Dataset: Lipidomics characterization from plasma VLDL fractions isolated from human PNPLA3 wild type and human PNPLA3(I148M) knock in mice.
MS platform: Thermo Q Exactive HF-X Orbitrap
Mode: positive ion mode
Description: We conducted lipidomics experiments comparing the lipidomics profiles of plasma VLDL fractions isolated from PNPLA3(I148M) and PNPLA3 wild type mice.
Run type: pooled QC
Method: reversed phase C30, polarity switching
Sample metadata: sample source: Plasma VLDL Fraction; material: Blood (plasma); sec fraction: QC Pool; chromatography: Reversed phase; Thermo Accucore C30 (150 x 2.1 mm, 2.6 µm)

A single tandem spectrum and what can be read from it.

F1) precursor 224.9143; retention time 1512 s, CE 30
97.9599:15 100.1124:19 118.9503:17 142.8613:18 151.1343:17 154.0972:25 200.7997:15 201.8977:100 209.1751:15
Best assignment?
Likely inorganic or metal-containing ion. The spectrum may be mixed.
